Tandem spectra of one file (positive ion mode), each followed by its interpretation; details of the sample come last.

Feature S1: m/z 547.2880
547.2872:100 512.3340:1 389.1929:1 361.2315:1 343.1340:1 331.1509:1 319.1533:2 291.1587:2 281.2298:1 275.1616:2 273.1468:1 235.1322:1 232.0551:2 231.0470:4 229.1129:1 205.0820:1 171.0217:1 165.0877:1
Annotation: Ion formula probably C28H44NaO9+. It comes off at 4.0 min.

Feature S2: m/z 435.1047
377.2308:4 375.2159:3 247.0557:11 230.0498:11 229.0467:100[C11H10NaO4+] 207.0658:6[C11H11O4+] 206.0581:2
Annotation: Ion formula probably C22H20NaO8+. This scan alone may not settle the call. It comes off at 4.4 min.

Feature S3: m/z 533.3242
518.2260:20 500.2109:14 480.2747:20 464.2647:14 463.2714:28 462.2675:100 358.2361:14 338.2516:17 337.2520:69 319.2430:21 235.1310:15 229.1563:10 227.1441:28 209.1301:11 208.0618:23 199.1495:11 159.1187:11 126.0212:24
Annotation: [M+NH4]+ of C26H45NO7S; probably Taurocholic acid, CC(CCC(=O)NCCS(=O)(=O)O)C1CCC2C3C(O)CC4CC(O)CCC4(C)C3CC(O)C12C or a near isomer. It comes off at 4.2 min.

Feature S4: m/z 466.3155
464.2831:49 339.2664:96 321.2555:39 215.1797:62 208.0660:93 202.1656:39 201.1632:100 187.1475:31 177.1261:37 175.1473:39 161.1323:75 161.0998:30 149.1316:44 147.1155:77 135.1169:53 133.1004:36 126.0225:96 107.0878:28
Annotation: Tentatively glycocholic acid, CC(CCC(=O)NCC(=O)O)C1CCC2C3C(O)CC4CC(O)CCC4(C)C3CC(O)C12C or a related isomer (C26H43NO6, [M+H]+). It comes off at 4.5 min.

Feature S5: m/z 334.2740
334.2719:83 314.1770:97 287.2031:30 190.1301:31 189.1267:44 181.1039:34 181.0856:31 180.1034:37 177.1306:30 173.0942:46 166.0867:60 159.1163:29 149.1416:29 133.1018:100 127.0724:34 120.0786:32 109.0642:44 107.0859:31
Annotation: Ion formula C21H36NO2+; adduct and structure open. Much of the strong signal is not assigned to this ion. It comes off at 4.1 min.

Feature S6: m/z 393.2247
393.2248:100[C20H34NaO6+ precursor] 391.2133:20 333.1673:18[C17H26NaO5+ (loss of C3H8O)] 281.1514:7 242.1072:10 241.1038:99[C10H18NaO5+] 239.0903:12[C12H15O5+] 225.1095:25[C10H18NaO4+] 223.0948:14[C10H16NaO4+] 223.0602:11 205.1191:8[C11H18NaO2+] 173.1329:8[C13H17+] 151.1146:8 149.0242:10[C8H5O3+] 135.1177:21[C10H15+] 135.0841:8 107.0863:13[C8H11+] 105.0692:11[C8H9+]
Annotation: Ion formula probably C20H34NaO6+. It comes off at 4.6 min.
Ranked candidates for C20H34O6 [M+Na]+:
- TXB2, CCCCCC(O)C=CC1OC(O)CC(O)C1CC=CCCCC(=O)O 0.23
- not listed 0.77

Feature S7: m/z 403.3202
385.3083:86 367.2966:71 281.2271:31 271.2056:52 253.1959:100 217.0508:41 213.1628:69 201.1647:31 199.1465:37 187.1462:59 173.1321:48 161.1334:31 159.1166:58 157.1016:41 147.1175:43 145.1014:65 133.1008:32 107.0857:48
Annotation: Ion formula C26H43O3+; adduct and structure open. It comes off at 4.5 min.

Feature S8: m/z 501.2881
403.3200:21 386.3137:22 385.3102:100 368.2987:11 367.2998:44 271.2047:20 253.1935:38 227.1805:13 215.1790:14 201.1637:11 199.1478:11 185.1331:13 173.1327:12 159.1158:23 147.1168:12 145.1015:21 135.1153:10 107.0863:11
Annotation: Ion formula C26H45O7S+; adduct and structure open. It comes off at 4.5 min.

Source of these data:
Study organism: Chordata
Acquired on: maXis
Sample: animal group: amphibian; health: no disease reported; method: C18 reverse phase, ESI positive, maXis Impact HD; extract: methanol (100%); material: feces (bile acid extract)
Project: TEST Bile Acids
MassIVE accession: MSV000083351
